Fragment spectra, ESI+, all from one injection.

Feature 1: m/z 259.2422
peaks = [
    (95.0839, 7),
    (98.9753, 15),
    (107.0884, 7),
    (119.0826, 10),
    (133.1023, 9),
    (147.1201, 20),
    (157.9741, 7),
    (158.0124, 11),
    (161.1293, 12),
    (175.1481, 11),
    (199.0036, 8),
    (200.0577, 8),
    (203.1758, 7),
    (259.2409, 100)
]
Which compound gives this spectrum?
Tentative composition C19H31+. Observed at 11.0 min.

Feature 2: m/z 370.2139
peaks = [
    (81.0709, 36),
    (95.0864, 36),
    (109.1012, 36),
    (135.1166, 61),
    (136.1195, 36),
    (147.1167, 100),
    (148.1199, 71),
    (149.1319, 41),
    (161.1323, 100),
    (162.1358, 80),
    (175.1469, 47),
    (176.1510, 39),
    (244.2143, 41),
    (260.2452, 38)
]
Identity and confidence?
Low-mass fragments fit 161.1323 C12H17+, 149.1319 C11H17+, 147.1167 C11H15+, 135.1166 C10H15+, 109.1012 C8H13+, 95.0864 C7H11+. Observed at 11.0 min.

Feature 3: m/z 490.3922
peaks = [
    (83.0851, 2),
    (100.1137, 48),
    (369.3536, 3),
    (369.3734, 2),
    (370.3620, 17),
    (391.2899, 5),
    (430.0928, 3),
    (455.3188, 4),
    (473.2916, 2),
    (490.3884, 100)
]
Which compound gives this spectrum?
Tentative composition C30H52NO4+. This scan alone may not settle the call. Observed at 11.2 min.

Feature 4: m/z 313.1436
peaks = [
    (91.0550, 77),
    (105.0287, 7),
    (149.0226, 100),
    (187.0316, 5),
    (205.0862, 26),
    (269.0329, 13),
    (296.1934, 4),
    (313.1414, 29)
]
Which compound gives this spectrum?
[M+H]+ of C19H20O4; probably Benzyl butyl phthalate, CCCCOC(=O)c1ccccc1C(=O)OCc1ccccc1 or a near isomer. Likely class: Benzene and substituted derivatives. Confidence 0.80. Observed at 11.3 min.
Peaks:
  m/z 313.1414 C19H21O4+ (precursor)
  m/z 205.0862 C12H13O3+
  m/z 149.0226 C8H5O3+
  m/z 91.0550 C7H7+
Structure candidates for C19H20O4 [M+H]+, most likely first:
  Benzyl butyl phthalate, CCCCOC(=O)c1ccccc1C(=O)OCc1ccccc1 44%
  none of these 56%

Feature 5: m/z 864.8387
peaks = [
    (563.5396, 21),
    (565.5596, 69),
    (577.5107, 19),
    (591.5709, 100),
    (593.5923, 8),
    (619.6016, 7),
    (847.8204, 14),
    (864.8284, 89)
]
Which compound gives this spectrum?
Tentative composition C55H110NO5+. Another ion of the same compound would help confirm this. Confidence 0.59. Observed at 11.3 min.
Peaks:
  m/z 864.8284 C55H110NO5+ (precursor)
  m/z 619.6016 C41H79O3+
  m/z 591.5709 C39H75O3+
  m/z 563.5396 C37H71O3+

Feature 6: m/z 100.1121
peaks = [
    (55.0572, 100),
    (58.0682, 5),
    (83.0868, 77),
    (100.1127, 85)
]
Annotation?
The ion is C6H14N+. Possibly formed in the source. Observed at 11.5 min.

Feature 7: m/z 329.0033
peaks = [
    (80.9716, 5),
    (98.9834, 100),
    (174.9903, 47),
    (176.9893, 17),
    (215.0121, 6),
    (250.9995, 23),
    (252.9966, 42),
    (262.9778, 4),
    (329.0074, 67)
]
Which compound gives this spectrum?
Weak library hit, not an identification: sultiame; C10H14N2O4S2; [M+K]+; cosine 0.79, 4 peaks. Observed at 11.6 min.

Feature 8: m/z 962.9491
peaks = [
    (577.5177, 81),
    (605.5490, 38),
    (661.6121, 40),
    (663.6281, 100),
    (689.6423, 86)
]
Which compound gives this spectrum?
Tentative composition C62H124NO5+. Observed at 11.6 min.

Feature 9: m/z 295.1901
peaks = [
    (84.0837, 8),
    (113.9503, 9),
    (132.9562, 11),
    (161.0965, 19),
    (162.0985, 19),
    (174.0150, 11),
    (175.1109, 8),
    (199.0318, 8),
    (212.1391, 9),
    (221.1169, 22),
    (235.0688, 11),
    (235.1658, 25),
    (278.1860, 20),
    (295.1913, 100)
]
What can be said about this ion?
C17H27O4+; most likely C17H26O4 as [M+H]+. No structure assigned. Observed at 11.6 min.

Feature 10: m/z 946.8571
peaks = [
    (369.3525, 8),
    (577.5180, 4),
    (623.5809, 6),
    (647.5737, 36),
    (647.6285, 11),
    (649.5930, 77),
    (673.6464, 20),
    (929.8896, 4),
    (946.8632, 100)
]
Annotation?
Tentative composition C63H112NO4+. Confidence 0.64. Observed at 11.7 min.
Peaks:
  m/z 946.8632 C63H112NO4+ (precursor)
  m/z 673.6464 C45H85O3+
  m/z 649.5930 C45H77O2+
  m/z 647.6285 C43H83O3+
  m/z 647.5737 C45H75O2+
  m/z 577.5180 C37H69O4+
  m/z 369.3525 C27H45+
Structure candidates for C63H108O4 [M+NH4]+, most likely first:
  CCCCCC=CCC=CCCCCCCCC(=O)OC(CC=CCCCCCCCC(=O)OC1CCC2(C)C(=CCC3C2CCC2(C)C(C(C)CCCC(C)C)CCC32)C1)CCCCCC (in silico) 20%
  none of these 80%

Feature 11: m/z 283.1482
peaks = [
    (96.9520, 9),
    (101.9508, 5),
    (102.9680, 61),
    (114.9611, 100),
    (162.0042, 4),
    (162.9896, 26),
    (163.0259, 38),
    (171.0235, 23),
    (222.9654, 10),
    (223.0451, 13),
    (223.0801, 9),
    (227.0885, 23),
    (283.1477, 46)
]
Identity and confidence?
Tentative composition C12H28O3PS+. Observed at 12.1 min.

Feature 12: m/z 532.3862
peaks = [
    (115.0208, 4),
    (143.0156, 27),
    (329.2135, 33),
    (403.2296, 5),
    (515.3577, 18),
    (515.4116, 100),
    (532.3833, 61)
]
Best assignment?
Tentative composition C28H54NO8+. Some main peaks are unassigned, so the spectrum may be mixed. Observed at 12.4 min.

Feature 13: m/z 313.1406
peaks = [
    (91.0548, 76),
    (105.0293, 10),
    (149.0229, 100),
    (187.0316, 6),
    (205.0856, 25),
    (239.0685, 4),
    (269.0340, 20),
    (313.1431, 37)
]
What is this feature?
[M+H]+ of C19H20O4; probably Benzyl butyl phthalate, CCCCOC(=O)c1ccccc1C(=O)OCc1ccccc1 or a near isomer. Likely class: Benzene and substituted derivatives. Confidence 0.80. Observed at 12.7 min.
Peaks:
  m/z 313.1431 C19H21O4+ (precursor)
  m/z 239.0685 C15H11O3+ (C4H10O lost)
  m/z 205.0856 C12H13O3+
  m/z 149.0229 C8H5O3+
  m/z 91.0548 C7H7+
Structure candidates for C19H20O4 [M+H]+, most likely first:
  Benzyl butyl phthalate, CCCCOC(=O)c1ccccc1C(=O)OCc1ccccc1 44%
  none of these 56%

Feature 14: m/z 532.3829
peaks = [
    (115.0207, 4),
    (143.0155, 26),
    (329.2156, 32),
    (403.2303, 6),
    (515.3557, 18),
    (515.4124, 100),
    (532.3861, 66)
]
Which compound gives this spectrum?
Tentative composition C28H54NO8+. This scan alone may not settle the call. Observed at 13.0 min.

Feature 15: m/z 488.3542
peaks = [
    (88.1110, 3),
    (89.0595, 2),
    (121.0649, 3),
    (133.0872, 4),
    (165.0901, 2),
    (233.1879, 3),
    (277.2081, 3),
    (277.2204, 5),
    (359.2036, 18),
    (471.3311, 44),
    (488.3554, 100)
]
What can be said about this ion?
Tentatively CC(C)(C)CC(C)(C)c1ccc(OCCOCCOCCOCCOCCOCCO)cc1 or a related isomer (C26H46O7, [M+NH4]+). Likely class: Benzene and substituted derivatives. Confidence 0.53. Observed at 13.9 min.
Peaks:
  m/z 488.3554 C26H50NO7+ (precursor)
  m/z 471.3311 C26H47O7+ (NH3 lost)
  m/z 359.2036 C18H31O7+
  m/z 165.0901 C10H13O2+
  m/z 121.0649 C8H9O+
Structure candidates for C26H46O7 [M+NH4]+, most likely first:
  CC(C)(C)CC(C)(C)c1ccc(OCCOCCOCCOCCOCCOCCO)cc1 45%
  none of these 55%

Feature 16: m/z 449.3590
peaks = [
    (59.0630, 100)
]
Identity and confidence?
Tentative composition C26H50NaO4+. Another ion of the same compound would help confirm this. Observed at 14.5 min.

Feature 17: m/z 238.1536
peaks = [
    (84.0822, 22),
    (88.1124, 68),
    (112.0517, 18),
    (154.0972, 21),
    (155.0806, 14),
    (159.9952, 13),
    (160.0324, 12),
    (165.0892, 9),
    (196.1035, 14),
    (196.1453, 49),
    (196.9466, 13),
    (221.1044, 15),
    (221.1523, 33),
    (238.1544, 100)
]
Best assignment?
Low-mass fragments fit 88.1124 C5H14N+. Observed at 14.7 min.

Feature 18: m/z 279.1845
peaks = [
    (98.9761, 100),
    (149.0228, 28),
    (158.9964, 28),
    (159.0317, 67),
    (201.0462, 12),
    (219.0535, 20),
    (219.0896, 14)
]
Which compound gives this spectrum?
Probably not a sample metabolite as such: calcium adduct ion, CaC12H31O4+. Confidence 0.51. Observed at 14.9 min.

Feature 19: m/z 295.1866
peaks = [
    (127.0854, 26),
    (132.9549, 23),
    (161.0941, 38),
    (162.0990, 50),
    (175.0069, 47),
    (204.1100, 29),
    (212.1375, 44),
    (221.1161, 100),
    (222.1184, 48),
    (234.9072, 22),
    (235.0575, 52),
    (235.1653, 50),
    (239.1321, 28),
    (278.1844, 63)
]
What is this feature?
Mass differences fit C2H4O2 to 235.1653. Observed at 16.5 min.

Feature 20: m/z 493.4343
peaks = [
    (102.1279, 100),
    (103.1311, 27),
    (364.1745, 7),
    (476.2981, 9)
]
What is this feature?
Ranked ion formulas (unconfirmed): C30H57N2O3+ (40% of fragment height). Low-mass fragments fit 102.1279 C6H16N+. Observed at 17.2 min.

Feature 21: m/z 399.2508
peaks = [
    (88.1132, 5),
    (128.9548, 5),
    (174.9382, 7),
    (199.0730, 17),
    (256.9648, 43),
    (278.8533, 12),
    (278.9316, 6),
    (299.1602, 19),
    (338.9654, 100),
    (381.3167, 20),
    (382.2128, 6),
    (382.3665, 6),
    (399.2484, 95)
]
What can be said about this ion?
Tentative composition C18H40O7P+. Observed at 17.8 min.

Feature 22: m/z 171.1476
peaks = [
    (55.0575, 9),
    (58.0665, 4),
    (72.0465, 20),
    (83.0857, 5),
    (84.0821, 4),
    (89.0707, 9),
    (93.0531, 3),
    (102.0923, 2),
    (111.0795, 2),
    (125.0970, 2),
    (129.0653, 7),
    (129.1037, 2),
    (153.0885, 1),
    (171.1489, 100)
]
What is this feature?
C9H19N2O+; most likely C9H18N2O as [M+H]+. No structure assigned. Observed at 17.9 min.

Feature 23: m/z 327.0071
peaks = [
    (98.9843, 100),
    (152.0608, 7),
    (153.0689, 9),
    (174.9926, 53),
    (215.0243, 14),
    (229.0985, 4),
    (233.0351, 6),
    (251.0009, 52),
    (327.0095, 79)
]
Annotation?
C9H19Cl3O4P+; most likely C9H18Cl3O4P as [M+H]+. No structure assigned. Observed at 18.0 min.

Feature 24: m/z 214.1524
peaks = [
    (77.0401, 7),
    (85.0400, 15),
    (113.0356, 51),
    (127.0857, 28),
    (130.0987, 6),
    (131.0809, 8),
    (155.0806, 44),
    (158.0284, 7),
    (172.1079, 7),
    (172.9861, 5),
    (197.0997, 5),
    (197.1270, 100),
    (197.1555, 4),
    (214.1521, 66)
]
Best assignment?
No annotation. Observed at 18.0 min.

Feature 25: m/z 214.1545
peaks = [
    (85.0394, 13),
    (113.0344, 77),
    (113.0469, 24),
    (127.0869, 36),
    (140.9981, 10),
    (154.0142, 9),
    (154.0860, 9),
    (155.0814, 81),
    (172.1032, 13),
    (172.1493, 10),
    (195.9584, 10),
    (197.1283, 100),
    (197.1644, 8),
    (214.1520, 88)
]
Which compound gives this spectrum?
Ranked ion formulas (unconfirmed): C10H20N3O2+ (55% of fragment height). If right, neutral C10H19N3O2, [M+H]+. Under C10H20N3O2+: fragment formulas: 197.1283 C10H17N2O2+, 155.0814 C7H11N2O2+, 154.0860 C8H12NO2+, 127.0869 C6H11N2O+, 113.0344 C4H5N2O2+, 85.0394 C3H5N2O+. Mass differences fit NH3 to 197.1283, C3H9N to 155.0814. Observed at 18.2 min.

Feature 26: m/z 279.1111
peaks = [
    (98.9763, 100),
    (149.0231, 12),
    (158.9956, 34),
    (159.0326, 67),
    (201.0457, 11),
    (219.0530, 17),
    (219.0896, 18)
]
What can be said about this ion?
Reads as metal adduct ion. Confidence 0.79. Observed at 18.4 min.

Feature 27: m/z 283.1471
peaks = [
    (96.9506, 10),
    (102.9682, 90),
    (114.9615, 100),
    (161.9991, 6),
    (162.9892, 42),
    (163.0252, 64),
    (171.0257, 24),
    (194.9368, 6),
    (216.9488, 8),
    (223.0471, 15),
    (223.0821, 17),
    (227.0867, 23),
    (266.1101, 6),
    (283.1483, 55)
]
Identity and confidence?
Tentative composition C12H28O3PS+. Some main peaks are unassigned, so the spectrum may be mixed. Observed at 18.5 min.

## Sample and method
Species named by the depositors: Homo sapiens
Dataset: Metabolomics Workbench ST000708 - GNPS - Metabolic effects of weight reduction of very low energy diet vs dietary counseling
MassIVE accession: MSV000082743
